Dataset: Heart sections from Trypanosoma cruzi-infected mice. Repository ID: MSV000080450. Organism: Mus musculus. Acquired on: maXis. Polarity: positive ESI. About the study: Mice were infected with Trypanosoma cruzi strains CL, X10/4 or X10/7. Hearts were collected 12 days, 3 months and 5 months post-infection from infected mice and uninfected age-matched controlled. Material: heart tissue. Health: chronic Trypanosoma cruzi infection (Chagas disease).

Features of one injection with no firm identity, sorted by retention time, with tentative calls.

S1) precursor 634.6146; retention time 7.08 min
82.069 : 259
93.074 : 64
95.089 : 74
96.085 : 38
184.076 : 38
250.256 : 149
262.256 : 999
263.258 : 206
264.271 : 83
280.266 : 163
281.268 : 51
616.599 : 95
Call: The ion is C41H80NO3+. A better scan would help confirm this. Some main peaks are unassigned, so the spectrum may be mixed.

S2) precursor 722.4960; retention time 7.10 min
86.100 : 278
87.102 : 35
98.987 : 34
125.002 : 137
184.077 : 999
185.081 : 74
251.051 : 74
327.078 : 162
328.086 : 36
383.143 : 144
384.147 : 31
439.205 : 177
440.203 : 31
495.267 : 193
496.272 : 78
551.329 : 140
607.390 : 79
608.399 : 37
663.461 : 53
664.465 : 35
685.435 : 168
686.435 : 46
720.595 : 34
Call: Likely the lipid PC 29:1;O2 (C37H72NO10P, [M+H]+). Confidence 0.84.
Fragment ions: m/z 663.461 C35H68O9P+ (loss of C2H5NO); m/z 551.329 C27H52O9P+; m/z 439.205 C19H36O9P+

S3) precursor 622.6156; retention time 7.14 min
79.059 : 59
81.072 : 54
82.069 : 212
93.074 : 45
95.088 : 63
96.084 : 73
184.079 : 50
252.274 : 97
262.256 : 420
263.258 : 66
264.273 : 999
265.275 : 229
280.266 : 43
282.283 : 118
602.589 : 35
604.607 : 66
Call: Best ion formula, uncertain: C40H80NO3+. A better scan would help confirm this. Some main peaks are unassigned, so the spectrum may be mixed.

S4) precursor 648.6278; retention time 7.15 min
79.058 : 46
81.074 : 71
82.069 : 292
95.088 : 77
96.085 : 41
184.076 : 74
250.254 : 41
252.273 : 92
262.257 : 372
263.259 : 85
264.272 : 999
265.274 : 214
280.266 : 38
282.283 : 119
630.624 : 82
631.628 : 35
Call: The ion is C42H82NO3+. A better scan would help confirm this. Some main peaks are unassigned, so the spectrum may be mixed.

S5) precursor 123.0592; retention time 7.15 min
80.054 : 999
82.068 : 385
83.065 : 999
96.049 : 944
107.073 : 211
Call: Neutral losses: HCN to 96.049, HNCO to 80.054.

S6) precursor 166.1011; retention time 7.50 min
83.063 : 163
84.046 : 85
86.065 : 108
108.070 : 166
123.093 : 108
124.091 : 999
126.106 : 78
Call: Neutral losses: C2H2O to 124.091.

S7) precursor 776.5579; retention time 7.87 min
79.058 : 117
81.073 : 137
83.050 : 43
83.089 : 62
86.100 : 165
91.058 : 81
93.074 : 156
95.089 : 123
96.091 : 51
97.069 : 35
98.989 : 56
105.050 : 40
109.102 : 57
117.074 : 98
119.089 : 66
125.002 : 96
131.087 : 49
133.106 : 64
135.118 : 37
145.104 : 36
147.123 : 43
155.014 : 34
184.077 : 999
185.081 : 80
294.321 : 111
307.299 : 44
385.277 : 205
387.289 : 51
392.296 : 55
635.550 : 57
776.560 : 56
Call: Best ion formula, uncertain: C45H79NO7P+. A better scan would help confirm this. Confidence 0.73.
Fragment ions: m/z 776.560 C45H79NO7P+ precursor; m/z 635.550 C40H76O3P+; m/z 392.296 C27H38NO+; m/z 387.289 C25H39O3+; m/z 307.299 C21H39O+; m/z 131.087 C10H11+; m/z 109.102 C8H13+; m/z 83.050 C5H7O+

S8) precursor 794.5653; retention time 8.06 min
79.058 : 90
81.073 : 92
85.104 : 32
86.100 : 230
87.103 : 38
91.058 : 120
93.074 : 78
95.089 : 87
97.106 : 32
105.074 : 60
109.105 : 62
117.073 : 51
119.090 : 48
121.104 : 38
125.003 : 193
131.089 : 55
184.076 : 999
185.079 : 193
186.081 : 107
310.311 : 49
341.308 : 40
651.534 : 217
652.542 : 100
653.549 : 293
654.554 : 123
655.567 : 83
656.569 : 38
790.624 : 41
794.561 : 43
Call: Best ion formula, uncertain: C45H81NO8P+. Class: Glycerophospholipids. Confidence 0.74.
Fragment ions: m/z 794.561 C45H81NO8P+ precursor; m/z 655.567 C43H75O4+; m/z 652.542 C39H75NO4P+; m/z 310.311 C20H40NO+
